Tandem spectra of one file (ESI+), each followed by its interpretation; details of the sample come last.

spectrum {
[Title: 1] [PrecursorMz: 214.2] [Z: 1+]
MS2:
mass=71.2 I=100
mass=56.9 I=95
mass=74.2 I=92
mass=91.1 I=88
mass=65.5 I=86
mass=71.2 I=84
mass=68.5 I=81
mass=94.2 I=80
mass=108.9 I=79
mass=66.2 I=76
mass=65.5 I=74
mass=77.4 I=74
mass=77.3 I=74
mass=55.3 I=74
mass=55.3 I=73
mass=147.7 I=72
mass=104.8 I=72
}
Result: Tentative composition C13H28NO+. The call may need more than this one scan. Observed at 126 s. CE 30.

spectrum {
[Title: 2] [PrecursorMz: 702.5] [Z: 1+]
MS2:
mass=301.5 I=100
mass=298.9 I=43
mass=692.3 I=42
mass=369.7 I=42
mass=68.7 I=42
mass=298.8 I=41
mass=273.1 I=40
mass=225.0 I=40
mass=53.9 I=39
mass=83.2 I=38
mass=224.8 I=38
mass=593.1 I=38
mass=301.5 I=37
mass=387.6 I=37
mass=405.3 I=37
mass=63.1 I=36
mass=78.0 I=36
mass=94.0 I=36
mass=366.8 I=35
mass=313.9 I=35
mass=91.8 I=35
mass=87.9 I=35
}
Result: Tentative composition C35H76NO12+. This scan alone may not settle the call. Observed at 127 s. CE 30.

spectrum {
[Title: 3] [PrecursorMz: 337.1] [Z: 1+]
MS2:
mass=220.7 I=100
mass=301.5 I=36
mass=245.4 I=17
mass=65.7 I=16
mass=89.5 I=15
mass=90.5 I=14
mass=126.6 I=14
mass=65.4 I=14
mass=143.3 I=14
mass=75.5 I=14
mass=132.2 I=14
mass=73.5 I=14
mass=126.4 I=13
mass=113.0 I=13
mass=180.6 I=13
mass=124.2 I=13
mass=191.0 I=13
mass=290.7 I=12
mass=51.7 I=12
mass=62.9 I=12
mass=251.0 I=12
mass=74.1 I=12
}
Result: Tentative composition C18H18NaO5+. This ion alone may not settle the call. Observed at 130 s. CE 30.

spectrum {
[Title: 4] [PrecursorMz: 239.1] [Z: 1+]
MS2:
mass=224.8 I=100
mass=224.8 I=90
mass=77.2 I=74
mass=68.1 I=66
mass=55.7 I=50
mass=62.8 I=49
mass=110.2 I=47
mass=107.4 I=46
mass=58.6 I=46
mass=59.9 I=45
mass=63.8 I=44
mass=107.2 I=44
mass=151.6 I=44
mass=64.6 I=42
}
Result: Composition C10H23O6+; not identified further. This scan alone may not settle the call. The spectrum may be mixed. Observed at 140 s. CE 30.

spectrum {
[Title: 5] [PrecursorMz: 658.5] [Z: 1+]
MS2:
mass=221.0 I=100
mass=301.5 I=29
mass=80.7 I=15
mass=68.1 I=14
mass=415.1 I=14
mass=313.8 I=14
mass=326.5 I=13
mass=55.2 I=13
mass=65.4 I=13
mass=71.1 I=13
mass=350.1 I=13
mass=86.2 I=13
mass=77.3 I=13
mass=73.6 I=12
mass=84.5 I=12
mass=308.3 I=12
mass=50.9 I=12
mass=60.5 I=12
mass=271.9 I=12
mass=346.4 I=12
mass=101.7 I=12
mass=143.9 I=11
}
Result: Composition C33H72NO11+; not identified further. This scan alone may not settle the call. Observed at 142 s. CE 30.

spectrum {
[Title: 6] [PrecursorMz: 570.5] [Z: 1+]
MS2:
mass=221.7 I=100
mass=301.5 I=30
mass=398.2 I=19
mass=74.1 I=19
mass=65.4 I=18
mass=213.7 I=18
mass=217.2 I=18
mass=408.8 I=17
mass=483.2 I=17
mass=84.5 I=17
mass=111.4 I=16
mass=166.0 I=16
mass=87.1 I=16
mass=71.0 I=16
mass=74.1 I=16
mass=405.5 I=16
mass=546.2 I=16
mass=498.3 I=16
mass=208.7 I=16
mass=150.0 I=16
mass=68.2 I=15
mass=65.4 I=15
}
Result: Composition C29H64NO9+; not identified further. This scan alone may not settle the call. Observed at 143 s. CE 30.

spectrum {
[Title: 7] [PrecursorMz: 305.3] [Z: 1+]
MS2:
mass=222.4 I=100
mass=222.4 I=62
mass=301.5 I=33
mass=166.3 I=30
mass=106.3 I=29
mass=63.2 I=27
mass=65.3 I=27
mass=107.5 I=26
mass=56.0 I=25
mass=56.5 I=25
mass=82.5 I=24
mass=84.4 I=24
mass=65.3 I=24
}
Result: Tentative composition C17H37O4+. This scan alone may not settle the call. Observed at 144 s. CE 30.

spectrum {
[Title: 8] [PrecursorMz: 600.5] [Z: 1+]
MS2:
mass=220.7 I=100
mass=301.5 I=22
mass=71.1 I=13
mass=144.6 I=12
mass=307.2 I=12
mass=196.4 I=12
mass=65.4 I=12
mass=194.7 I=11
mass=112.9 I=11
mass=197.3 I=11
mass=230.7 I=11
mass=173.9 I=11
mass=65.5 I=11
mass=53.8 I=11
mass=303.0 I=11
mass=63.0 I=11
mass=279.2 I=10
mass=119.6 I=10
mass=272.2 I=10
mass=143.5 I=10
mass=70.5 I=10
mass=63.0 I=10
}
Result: Composition C30H66NO10+; not identified further. This scan alone may not settle the call. Observed at 149 s. CE 30.

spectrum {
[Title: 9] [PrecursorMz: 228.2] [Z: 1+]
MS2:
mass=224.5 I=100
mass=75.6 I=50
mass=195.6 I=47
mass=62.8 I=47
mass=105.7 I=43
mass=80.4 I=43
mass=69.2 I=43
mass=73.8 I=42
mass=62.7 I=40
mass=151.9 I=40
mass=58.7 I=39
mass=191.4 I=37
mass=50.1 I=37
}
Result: Tentative composition C13H26NO2+. This scan alone may not settle the call. The spectrum may be mixed. Observed at 151 s. CE 30.

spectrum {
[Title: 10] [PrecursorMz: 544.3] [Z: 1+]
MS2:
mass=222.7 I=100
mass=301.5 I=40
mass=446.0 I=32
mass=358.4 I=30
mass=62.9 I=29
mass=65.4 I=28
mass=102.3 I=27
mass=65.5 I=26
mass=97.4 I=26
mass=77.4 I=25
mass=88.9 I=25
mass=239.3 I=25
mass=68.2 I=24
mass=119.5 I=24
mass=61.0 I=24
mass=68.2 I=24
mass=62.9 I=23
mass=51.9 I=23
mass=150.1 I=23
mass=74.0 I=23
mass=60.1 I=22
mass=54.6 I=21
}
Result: Composition C26H52NNaO7P+; not identified further. This scan alone may not settle the call. Observed at 152 s. CE 30.

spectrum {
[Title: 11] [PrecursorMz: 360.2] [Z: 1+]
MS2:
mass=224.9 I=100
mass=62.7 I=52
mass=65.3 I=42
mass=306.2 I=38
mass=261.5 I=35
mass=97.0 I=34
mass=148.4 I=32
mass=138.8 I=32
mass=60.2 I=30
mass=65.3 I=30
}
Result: Tentative composition C20H26NO5+. This ion alone may not settle the call. Observed at 154 s. CE 30.

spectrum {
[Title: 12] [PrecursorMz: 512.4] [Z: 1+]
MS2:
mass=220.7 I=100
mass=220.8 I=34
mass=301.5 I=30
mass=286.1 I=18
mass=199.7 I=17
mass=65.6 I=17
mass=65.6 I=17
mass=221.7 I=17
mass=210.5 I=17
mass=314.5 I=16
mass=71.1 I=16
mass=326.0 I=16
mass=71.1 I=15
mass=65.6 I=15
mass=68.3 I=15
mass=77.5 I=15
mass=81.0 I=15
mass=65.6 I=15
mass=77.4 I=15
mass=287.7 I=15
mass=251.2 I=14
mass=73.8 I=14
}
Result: Composition C26H58NO8+; not identified further. This scan alone may not settle the call. Observed at 154 s. CE 30.

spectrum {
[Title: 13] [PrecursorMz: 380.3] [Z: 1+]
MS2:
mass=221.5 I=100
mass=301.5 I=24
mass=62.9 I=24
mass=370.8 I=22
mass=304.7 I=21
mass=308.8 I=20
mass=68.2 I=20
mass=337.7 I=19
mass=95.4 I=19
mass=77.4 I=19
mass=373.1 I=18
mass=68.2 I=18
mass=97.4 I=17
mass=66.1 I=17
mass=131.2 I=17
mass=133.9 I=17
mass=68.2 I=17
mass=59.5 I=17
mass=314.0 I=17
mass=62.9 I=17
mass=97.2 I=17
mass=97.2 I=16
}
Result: Tentative composition C20H46NO5+. This scan alone may not settle the call. Observed at 155 s. CE 30.

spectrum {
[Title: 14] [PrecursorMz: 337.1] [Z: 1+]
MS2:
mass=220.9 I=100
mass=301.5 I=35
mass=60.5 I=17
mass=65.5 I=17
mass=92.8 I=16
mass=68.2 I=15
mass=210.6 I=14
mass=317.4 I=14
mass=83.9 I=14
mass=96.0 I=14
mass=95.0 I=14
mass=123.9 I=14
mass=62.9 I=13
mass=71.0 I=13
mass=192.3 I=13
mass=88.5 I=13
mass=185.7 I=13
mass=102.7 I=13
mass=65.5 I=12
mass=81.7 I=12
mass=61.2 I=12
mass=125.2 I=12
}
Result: Tentative composition C18H18NaO5+. This ion alone may not settle the call. Observed at 158 s. CE 30.

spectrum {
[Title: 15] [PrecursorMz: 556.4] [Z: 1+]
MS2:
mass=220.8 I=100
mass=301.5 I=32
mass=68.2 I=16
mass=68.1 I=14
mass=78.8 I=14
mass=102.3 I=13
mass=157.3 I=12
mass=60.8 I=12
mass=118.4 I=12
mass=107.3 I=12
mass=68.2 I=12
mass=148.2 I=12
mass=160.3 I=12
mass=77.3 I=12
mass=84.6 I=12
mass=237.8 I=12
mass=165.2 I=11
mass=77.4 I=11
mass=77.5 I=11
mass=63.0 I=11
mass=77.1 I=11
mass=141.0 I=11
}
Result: Composition C28H62NO9+; not identified further. This scan alone may not settle the call. Observed at 158 s. CE 30.

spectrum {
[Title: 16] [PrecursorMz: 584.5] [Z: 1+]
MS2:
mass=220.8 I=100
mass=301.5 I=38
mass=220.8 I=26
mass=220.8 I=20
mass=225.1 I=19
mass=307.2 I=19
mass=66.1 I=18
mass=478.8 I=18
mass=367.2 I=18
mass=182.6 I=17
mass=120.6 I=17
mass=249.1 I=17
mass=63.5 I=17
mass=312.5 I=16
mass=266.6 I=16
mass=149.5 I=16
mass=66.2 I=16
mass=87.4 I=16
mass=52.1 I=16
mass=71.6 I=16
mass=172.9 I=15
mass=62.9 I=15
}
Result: Composition C30H66NO9+; not identified further. This scan alone may not settle the call. Observed at 158 s. CE 30.

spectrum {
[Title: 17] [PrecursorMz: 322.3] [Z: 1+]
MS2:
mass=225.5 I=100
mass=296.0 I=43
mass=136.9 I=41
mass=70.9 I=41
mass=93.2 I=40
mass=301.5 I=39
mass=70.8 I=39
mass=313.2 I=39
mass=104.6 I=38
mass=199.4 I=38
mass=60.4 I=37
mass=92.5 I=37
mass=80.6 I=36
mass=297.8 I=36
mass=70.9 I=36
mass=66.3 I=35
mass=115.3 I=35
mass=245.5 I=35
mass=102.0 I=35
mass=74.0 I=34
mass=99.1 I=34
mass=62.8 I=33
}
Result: Reads as siloxane background ion. This scan alone may not settle the call. Observed at 159 s. CE 30.

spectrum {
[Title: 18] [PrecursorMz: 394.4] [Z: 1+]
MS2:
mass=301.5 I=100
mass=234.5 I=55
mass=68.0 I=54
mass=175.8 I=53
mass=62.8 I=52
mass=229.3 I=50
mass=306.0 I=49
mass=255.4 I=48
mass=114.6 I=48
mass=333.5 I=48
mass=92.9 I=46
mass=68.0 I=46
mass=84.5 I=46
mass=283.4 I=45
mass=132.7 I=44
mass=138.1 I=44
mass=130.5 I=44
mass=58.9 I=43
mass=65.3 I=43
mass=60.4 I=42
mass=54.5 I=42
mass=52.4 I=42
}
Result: Composition C21H48NO5+; not identified further. This scan alone may not settle the call. Observed at 159 s. CE 30.

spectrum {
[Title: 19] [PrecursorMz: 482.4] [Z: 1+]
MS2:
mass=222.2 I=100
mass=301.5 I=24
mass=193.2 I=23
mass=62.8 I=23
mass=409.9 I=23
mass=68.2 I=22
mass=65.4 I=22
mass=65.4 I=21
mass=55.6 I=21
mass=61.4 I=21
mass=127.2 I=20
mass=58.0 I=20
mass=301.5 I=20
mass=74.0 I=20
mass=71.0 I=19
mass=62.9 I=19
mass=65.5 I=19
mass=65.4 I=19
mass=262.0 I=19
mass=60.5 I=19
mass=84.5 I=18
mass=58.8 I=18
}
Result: Composition C25H56NO7+; not identified further. This scan alone may not settle the call. Observed at 160 s. CE 30.

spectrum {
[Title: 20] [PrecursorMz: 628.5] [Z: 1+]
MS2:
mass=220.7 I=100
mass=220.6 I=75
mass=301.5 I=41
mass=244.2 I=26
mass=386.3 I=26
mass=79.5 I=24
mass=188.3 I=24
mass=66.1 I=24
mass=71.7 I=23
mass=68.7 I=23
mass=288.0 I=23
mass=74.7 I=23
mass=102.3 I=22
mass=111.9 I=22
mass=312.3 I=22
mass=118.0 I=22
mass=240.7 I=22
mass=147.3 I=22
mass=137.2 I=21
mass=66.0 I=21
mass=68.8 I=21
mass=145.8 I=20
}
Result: Composition C32H70NO10+; not identified further. This scan alone may not settle the call. Observed at 161 s. CE 30.

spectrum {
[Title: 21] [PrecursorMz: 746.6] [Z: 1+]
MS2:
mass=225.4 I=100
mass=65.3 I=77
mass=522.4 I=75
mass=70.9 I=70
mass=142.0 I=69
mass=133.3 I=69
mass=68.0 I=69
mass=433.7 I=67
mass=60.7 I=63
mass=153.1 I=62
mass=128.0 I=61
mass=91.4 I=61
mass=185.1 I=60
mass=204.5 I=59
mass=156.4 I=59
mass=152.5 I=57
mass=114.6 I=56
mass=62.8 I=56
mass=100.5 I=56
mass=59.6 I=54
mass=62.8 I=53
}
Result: Tentative composition C37H80NO13+. This scan alone may not settle the call. Observed at 163 s. CE 30.

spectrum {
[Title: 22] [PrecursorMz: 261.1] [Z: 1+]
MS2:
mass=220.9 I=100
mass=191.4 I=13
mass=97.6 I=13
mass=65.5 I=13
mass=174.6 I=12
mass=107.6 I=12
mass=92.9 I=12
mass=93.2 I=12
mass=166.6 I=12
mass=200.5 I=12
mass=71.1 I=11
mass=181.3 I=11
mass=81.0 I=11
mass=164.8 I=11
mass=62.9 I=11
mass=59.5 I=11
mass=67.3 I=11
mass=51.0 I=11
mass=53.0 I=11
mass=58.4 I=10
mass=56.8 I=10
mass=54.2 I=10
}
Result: Tentative composition C13H18NaO4+. This ion alone may not settle the call. Observed at 165 s. CE 30.

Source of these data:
Mass spectrometer: Thermo Q Exactive HF-X Orbitrap
Run type: pooled QC
Method: reversed phase C30, polarity switching
This injection: sample source: Plasma VLDL Fraction; material: Blood (plasma); chromatography: Reversed phase; Thermo Accucore C30 (150 x 2.1 mm, 2.6 µm); sec fraction: QC Pool
Title: Lipidomics characterization from plasma VLDL fractions isolated from human PNPLA3 wild type and human PNPLA3(I148M) knock in mice.
